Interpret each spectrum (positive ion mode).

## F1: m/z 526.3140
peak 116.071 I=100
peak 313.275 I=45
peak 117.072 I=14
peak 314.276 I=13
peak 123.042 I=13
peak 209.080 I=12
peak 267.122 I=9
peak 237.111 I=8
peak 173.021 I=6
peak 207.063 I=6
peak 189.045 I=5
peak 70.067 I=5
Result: A weak lead: LPS 18:0, C24H48NO9P, [M+H]+. RT 391 s.
Fragment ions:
- m/z 313.275 C19H37O3+
- m/z 173.021 C3H10O6P+
- m/z 116.071 C5H10NO2+
- m/z 70.067 C4H8N+

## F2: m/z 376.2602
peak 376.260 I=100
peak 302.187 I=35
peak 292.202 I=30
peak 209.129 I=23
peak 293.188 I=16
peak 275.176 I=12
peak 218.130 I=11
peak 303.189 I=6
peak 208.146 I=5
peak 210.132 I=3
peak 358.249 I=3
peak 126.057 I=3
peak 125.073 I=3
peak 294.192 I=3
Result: Likely CC(C)(C)C(=O)Nc1cc(NC(=O)C(C)(C)C)cc(NC(=O)C(C)(C)C)c1 (C21H33N3O3, [M+H]+). Likely class: Benzene and substituted derivatives. RT 332 s.
Fragment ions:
- m/z 376.260 precursor
- m/z 358.249 C21H32N3O2+ (loss of H2O)
- m/z 302.187 C17H24N3O2+ (loss of C4H10O)
- m/z 293.188 C16H25N2O3+ (loss of C5H9N)
- m/z 292.202 C16H26N3O2+ (loss of C5H8O)
- m/z 275.176 C16H23N2O2+
- m/z 218.130 C12H16N3O+
- m/z 209.129 C11H17N2O2+
- m/z 208.146 C11H18N3O+
- m/z 126.057 C6H8NO2+
- m/z 125.073 C6H9N2O+
Chance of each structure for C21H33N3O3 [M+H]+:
- 0.71 CC(C)(C)C(=O)Nc1cc(NC(=O)C(C)(C)C)cc(NC(=O)C(C)(C)C)c1
- 0.29 not listed

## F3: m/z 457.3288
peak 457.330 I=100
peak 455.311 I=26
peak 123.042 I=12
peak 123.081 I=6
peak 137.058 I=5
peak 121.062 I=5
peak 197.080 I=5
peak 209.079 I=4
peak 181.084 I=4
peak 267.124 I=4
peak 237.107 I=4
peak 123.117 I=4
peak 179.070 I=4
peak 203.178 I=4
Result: Ion formula probably C27H46NaO4+. A better scan would help confirm this. RT 416 s.
Fragment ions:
- m/z 457.330 precursor
- m/z 209.079 C9H14NaO4+
- m/z 197.080 C8H14NaO4+
- m/z 181.084 C8H14NaO3+
- m/z 179.070 C8H12NaO3+
- m/z 137.058 C6H10NaO2+
- m/z 123.117 C9H15+
- m/z 123.081 C8H11O+
- m/z 121.062 C6H10NaO+

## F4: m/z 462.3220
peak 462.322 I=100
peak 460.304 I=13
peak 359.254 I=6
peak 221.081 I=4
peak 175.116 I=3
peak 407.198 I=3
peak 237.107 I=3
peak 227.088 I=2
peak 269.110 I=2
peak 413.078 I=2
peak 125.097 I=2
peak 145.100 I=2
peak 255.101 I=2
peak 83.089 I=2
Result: Ion formula probably C27H44NO5+. RT 293 s.

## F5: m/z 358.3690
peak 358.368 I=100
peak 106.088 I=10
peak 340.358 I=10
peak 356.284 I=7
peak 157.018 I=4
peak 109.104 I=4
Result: The ion is C22H48NO2+. A better scan would help confirm this. RT 435 s.

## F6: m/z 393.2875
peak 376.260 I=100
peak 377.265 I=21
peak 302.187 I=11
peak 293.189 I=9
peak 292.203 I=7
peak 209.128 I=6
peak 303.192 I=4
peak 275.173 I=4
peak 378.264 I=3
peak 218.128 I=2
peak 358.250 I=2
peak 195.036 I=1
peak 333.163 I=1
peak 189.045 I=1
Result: [M+NH4]+ of C21H33N3O3; best candidate, uncertain: CC(C)(C)C(=O)Nc1cc(NC(=O)C(C)(C)C)cc(NC(=O)C(C)(C)C)c1. Likely class: Benzene and substituted derivatives. RT 332 s.
Fragment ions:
- m/z 376.260 C21H34N3O3+ (loss of NH3)
- m/z 293.189 C16H25N2O3+
- m/z 292.203 C16H26N3O2+
- m/z 209.128 C11H17N2O2+
Chance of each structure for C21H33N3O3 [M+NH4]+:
- 0.67 CC(C)(C)C(=O)Nc1cc(NC(=O)C(C)(C)C)cc(NC(=O)C(C)(C)C)c1
- 0.05 N-[3,5-bis(2-methylbutanoylamino)phenyl]-2-methylbutanamide, CCC(C)C(=O)Nc1cc(NC(=O)C(C)CC)cc(NC(=O)C(C)CC)c1
- 0.28 not listed

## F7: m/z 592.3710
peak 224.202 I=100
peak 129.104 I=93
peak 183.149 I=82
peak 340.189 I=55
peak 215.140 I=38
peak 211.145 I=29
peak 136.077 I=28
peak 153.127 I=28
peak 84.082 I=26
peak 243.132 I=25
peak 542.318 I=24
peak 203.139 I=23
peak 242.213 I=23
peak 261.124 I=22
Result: Low-mass fragments fit 129.104 C6H13N2O+, 84.082 C5H10N+. RT 377 s.

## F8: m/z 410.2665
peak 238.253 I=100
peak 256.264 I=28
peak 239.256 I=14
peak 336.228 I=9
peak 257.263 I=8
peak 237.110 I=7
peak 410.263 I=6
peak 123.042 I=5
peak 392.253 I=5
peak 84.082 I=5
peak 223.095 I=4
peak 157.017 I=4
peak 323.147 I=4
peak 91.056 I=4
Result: Ion C19H41NO6P+, likely [M+H]+ of C19H40NO6P; structure open. A better scan would help confirm this. RT 363 s.
Fragment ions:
- m/z 256.264 C16H34NO+
- m/z 238.253 C16H32N+
- m/z 91.056 C7H7+

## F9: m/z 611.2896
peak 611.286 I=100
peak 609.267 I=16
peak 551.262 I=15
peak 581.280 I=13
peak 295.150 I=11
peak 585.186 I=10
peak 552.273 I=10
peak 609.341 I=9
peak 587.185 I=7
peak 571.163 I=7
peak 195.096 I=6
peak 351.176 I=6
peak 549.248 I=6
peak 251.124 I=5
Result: Ion formula probably C35H39N4O6+. A better scan would help confirm this. RT 403 s.

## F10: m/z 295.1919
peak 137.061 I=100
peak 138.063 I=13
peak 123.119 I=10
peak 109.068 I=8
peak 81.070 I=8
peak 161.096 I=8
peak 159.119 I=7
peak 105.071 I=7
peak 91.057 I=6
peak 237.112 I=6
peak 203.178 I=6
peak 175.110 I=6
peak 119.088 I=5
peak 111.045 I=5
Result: Ion C17H27O4+, likely [M+H]+ of C17H26O4; structure open. A better scan would help confirm this. RT 317 s.
Fragment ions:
- m/z 237.112 C13H17O4+ (loss of C4H10)
- m/z 161.096 C11H13O+
- m/z 159.119 C12H15+
- m/z 137.061 C8H9O2+
- m/z 111.045 C6H7O2+
- m/z 105.071 C8H9+
- m/z 81.070 C6H9+

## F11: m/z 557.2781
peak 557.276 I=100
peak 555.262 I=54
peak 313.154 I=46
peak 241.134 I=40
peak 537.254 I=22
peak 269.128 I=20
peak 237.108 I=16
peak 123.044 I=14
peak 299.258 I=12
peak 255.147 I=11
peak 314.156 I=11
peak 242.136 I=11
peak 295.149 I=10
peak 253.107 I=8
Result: Ion formula probably C32H37N4O5+. A better scan would help confirm this. RT 355 s.
Fragment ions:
- m/z 557.276 precursor
- m/z 295.149 C23H19+
- m/z 269.128 C16H17N2O2+
- m/z 255.147 C11H19N4O3+
- m/z 253.107 C11H15N3O4+•
- m/z 241.134 C15H17N2O+

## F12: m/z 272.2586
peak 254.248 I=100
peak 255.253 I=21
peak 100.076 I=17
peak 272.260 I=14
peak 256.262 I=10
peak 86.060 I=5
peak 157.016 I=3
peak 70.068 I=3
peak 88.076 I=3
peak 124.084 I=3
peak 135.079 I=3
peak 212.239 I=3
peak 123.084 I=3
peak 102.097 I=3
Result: Ion C16H34NO2+, likely [M+H]+ of C16H33NO2; structure open. RT 322 s.
Fragment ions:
- m/z 272.260 precursor
- m/z 254.248 C16H32NO+ (loss of H2O)
- m/z 100.076 C5H10NO+
- m/z 86.060 C4H8NO+
Chance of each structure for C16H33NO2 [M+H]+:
- 0.11 CCCCCCCCCCCCN1CCOC(O)C1 (in silico)
- 0.89 not listed

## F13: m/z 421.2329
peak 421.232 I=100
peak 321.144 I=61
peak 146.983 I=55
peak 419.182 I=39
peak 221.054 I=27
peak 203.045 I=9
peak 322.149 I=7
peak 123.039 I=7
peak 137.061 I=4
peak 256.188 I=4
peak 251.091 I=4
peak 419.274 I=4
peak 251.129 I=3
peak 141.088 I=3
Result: [M+Na]+ of C18H39O7P; best candidate, uncertain: Tri(butoxyethyl)phosphate, CCCCOCCOP(=O)(OCCOCCCC)OCCOCCCC. Likely class: Organic phosphoric acids and derivatives. A better scan would help confirm this. RT 402 s.
Fragment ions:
- m/z 421.232 precursor
- m/z 321.144 C12H27NaO6P+
- m/z 203.045 C6H13NaO4P+
- m/z 146.983 C2H5NaO4P+
- m/z 137.061 C8H9O2+
Chance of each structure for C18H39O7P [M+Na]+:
- 0.71 Tri(butoxyethyl)phosphate, CCCCOCCOP(=O)(OCCOCCCC)OCCOCCCC
- 0.29 not listed

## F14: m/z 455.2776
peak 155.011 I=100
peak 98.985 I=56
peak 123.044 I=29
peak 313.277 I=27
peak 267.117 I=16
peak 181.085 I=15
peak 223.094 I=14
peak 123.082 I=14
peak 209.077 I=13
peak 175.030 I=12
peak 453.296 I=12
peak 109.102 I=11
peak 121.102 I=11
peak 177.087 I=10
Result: Ion formula probably C26H40NaO5+. A better scan would help confirm this. RT 393 s.
Fragment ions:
- m/z 313.277 C19H37O3+
- m/z 181.085 C8H14NaO3+
- m/z 121.102 C9H13+
- m/z 109.102 C8H13+

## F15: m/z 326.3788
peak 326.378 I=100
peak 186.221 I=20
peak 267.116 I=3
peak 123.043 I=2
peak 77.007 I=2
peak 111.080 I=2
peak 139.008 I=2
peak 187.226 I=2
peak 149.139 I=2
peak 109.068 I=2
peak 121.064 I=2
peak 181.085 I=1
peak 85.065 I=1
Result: The ion is C22H48N+. RT 447 s.

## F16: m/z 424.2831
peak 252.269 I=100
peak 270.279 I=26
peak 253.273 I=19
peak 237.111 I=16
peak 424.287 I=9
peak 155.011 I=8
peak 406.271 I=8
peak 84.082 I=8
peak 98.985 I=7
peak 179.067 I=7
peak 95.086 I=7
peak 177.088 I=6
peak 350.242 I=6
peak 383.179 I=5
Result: Ion formula probably C20H43NO6P+. A better scan would help confirm this. RT 376 s.
Fragment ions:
- m/z 424.287 precursor
- m/z 270.279 C17H36NO+
- m/z 252.269 C17H34N+
- m/z 155.011 C3H8O5P+
- m/z 98.985 H4O4P+
- m/z 95.086 C7H11+

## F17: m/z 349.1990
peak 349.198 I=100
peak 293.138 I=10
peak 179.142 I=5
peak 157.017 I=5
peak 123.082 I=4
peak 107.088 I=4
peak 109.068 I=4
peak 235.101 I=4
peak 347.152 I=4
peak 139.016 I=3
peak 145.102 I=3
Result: Ion formula probably C18H30NaO5+. The call may need more than this one scan. RT 359 s.
Fragment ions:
- m/z 349.198 precursor
- m/z 293.138 C14H22NaO5+ (loss of C4H8)
- m/z 179.142 C10H20NaO+
- m/z 145.102 C11H13+
- m/z 123.082 C8H11O+

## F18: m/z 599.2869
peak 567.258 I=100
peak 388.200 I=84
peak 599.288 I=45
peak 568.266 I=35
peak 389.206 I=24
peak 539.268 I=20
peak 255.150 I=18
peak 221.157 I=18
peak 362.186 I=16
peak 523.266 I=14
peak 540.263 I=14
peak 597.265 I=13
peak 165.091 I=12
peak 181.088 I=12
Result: Ion C34H39N4O6+, likely [M+H]+ of C34H38N4O6; structure open. Likely class: Tetrapyrroles and derivatives. A better scan would help confirm this. RT 411 s.
Fragment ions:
- m/z 599.288 precursor
- m/z 540.263 C33H36N2O5+•
- m/z 539.268 C32H35N4O4+ (loss of C2H4O2)
- m/z 388.200 C21H28N2O5+•
- m/z 255.150 C16H19N2O+
- m/z 181.088 C10H13O3+
- m/z 165.091 C10H13O2+
Chance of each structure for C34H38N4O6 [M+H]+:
- 0.10 CCc1c2[nH]c(c1C)C=c1[nH]c(c(C)c1=CO)C=C1NC(C3=c4[nH]c(c(C)c4C(=O)C3C(=O)OC)=C2)C(CCC(=O)O)C1C
- 0.06 CCc1c2[nH]c(c1=CO)=Cc1[nH]c(c(C)c1C)C=C1NC(C3=c4[nH]c(c(C)c4C(=O)C3C(=O)OC)=C2)C(CCC(=O)O)C1C
- 0.84 not listed

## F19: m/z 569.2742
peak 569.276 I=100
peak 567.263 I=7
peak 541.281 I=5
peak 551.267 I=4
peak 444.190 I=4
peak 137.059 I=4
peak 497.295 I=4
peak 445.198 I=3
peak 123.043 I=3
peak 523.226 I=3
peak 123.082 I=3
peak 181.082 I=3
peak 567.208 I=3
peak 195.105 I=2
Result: Ion formula probably C33H37N4O5+. A better scan would help confirm this. RT 385 s.
Fragment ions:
- m/z 569.276 precursor
- m/z 551.267 C33H35N4O4+ (loss of H2O)
- m/z 541.281 C32H37N4O4+ (loss of CO)
- m/z 523.226 C32H31N2O5+ (loss of CH6N2)
- m/z 497.295 C31H37N4O2+ (loss of C2O3)
- m/z 195.105 C14H13N+•
- m/z 181.082 C5H13N2O5+
- m/z 137.059 C6H7N3O+•
- m/z 123.082 C8H11O+
Chance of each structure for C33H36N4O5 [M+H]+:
- 0.13 C=CC1C2=Cc3[nH]c(c(CCC(=O)O)c3C)C=c3[nH]c(c(C)c3CCC(=O)O)=Cc3[nH]c(c(=CO)c3C)=CC(=C1C)N2
- 0.11 C=Cc1c2[nH]c(c1C)C=C1NC(Cc3[nH]c(c(CCC(=O)O)c3C)C=c3[nH]c(c(C)c3CCC(=O)O)=C2)C(C)=C1C=O
- 0.03 C=Cc1c2[nH]c(c1C)C=c1[nH]c(c(CCC(=O)O)c1C)=Cc1[nH]c(c(C)c1CCC(=O)O)C=c1[nH]c(c(C)c1CO)=C2
- 0.73 not listed

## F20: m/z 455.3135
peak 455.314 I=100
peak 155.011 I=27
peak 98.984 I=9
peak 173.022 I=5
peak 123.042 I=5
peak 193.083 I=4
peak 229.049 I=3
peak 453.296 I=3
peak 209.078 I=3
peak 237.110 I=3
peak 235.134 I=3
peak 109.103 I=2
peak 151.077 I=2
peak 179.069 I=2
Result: Ion formula probably C27H44NaO4+. A better scan would help confirm this. RT 394 s.
Fragment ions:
- m/z 455.314 precursor
- m/z 237.110 C11H18NaO4+
- m/z 235.134 C14H19O3+
- m/z 229.049 C11H10NaO4+
- m/z 179.069 C8H12NaO3+
- m/z 173.022 C8H6NaO3+
- m/z 151.077 C9H11O2+
- m/z 109.103 C8H13+
Chance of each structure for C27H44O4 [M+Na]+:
- 0.14 Calcitetrol, C=C1C(=CC=C2CCCC3(C)C2CCC3C(C)CCC(O)C(C)(C)O)CC(O)CC1O
- 0.86 not listed

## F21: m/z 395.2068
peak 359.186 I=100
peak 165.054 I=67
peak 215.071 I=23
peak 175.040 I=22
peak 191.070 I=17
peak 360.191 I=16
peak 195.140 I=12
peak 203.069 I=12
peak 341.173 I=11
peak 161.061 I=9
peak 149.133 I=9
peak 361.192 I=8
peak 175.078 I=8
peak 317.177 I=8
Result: Ion C21H31O7+, likely [M+H]+ of C21H30O7; structure open. RT 292 s.
Fragment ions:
- m/z 359.186 C21H27O5+ (loss of 2 H2O)
- m/z 317.177 C19H25O4+ (loss of C2H6O3)
- m/z 215.071 C13H11O3+
- m/z 195.140 C12H19O2+
- m/z 191.070 C11H11O3+
- m/z 175.040 C10H7O3+
- m/z 161.061 C10H9O2+
- m/z 149.133 C11H17+

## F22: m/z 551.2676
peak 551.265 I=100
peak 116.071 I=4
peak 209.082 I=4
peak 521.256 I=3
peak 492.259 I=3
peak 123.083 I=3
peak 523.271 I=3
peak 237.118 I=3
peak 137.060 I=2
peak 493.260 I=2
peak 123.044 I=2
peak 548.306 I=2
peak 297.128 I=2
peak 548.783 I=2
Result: Ion formula probably C33H35N4O4+. A better scan would help confirm this. RT 405 s.
Fragment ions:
- m/z 551.265 precursor
- m/z 523.271 C32H35N4O3+ (loss of CO)
- m/z 521.256 C32H33N4O3+ (loss of CH2O)
- m/z 493.260 C31H33N4O2+ (loss of C2H2O2)
- m/z 209.082 C11H13O4+
- m/z 137.060 C8H9O2+
- m/z 116.071 C5H10NO2+

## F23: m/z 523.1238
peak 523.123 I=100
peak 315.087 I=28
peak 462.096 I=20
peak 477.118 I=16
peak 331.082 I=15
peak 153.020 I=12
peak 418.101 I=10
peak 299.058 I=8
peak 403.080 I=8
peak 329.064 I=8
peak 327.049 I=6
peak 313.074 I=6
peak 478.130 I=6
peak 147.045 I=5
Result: Ion C27H23O11+, likely [M+H]+ of C27H22O11; structure open. A better scan would help confirm this. RT 299 s.
Fragment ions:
- m/z 523.123 precursor
- m/z 478.130 C26H22O9+•
- m/z 477.118 C26H21O9+ (loss of CH2O2)
- m/z 462.096 C25H18O9+•
- m/z 331.082 C17H15O7+
- m/z 315.087 C17H15O6+
- m/z 313.074 C17H13O6+
- m/z 299.058 C16H11O6+
- m/z 153.020 C7H5O4+
- m/z 147.045 C9H7O2+

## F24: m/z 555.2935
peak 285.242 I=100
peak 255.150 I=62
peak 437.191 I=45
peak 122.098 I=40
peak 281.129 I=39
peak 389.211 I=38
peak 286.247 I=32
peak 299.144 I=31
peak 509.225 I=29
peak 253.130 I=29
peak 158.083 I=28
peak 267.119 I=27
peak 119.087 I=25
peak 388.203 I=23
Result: Ion formula probably C33H39N4O4+. A better scan would help confirm this. RT 344 s.
Fragment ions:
- m/z 389.211 C24H27N3O2+•
- m/z 388.203 C24H26N3O2+
- m/z 299.144 C22H19O+
- m/z 281.129 C17H17N2O2+
- m/z 267.119 C21H15+
- m/z 255.150 C16H19N2O+
- m/z 253.130 C11H17N4O3+
- m/z 158.083 C7H12NO3+
- m/z 122.098 C8H12N+
- m/z 119.087 C9H11+

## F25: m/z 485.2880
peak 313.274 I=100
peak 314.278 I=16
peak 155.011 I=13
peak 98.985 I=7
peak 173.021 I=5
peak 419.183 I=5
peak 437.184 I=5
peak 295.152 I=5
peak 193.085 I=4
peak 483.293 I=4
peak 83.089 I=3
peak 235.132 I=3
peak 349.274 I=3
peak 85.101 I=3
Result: Probably LPG 16:0, C22H45O9P, as [M+H]+. RT 404 s.
Fragment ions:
- m/z 313.274 C19H37O3+
- m/z 173.021 C3H10O6P+
- m/z 155.011 C3H8O5P+
- m/z 98.985 H4O4P+

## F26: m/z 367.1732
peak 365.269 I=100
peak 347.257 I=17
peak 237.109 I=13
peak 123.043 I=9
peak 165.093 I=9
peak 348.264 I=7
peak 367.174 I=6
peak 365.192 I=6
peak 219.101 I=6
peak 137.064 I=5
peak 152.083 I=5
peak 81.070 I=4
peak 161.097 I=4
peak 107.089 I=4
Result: Ion formula probably C17H28NaO7+. The call may need more than this one scan. Much of the strong signal is not assigned to this ion. RT 396 s.

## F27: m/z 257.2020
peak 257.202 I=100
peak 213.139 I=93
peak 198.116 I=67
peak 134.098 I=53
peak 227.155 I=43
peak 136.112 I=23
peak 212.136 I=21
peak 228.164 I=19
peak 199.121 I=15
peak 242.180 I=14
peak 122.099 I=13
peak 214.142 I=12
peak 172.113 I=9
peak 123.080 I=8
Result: Tentatively CCC1=C(C)C(=Cc2[nH]c(C)c(CC)c2C)N=C1C or a related isomer (C17H24N2, [M+H]+). RT 308 s.
Fragment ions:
- m/z 257.202 precursor
- m/z 242.180 C16H22N2+•
- m/z 228.164 C15H20N2+•
- m/z 227.155 C15H19N2+ (loss of C2H6)
- m/z 213.139 C14H17N2+ (loss of C3H8)
- m/z 172.113 C12H14N+ (loss of C5H11N)
- m/z 134.098 C9H12N+
Chance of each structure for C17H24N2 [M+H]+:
- 0.31 CCC1=C(C)C(=Cc2[nH]c(C)c(CC)c2C)N=C1C
- 0.14 CCC1=C(C)C(C)=NC1=Cc1[nH]c(C)c(CC)c1C
- 0.06 CCC1=C(CC)C(=Cc2[nH]cc(CC)c2CC)N=C1
- 0.04 CCC1=C(C)C(C)=NC1=Cc1[nH]c(C)c(C)c1CC
- 0.45 not listed

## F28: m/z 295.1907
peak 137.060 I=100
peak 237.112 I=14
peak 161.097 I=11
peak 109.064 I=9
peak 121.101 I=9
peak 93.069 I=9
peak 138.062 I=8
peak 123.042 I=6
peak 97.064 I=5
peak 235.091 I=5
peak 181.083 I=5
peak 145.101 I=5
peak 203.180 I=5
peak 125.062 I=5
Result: Ion C17H27O4+, likely [M+H]+ of C17H26O4; structure open. RT 360 s.
Fragment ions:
- m/z 203.180 C15H23+ (loss of C2H4O4)
- m/z 161.097 C11H13O+
- m/z 145.101 C11H13+
- m/z 137.060 C8H9O2+
- m/z 121.101 C9H13+
- m/z 97.064 C6H9O+
- m/z 93.069 C7H9+

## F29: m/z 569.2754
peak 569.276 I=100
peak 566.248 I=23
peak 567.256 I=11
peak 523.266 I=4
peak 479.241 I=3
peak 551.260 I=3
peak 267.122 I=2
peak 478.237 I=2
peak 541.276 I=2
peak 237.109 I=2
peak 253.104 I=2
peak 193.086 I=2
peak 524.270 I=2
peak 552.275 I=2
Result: Ion formula probably C33H37N4O5+. A better scan would help confirm this. RT 420 s.

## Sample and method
Sample origin: Ceratotherium simum simum
Acquired on: maXis
Study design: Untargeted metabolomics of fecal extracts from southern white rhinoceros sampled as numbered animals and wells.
Sample metadata: material: feces; method: C18 RP-UHPLC, positive mode, Bruker maXis Impact; extract: methanol
Title: SD Zoo - TheWilds - Maxis
Accession: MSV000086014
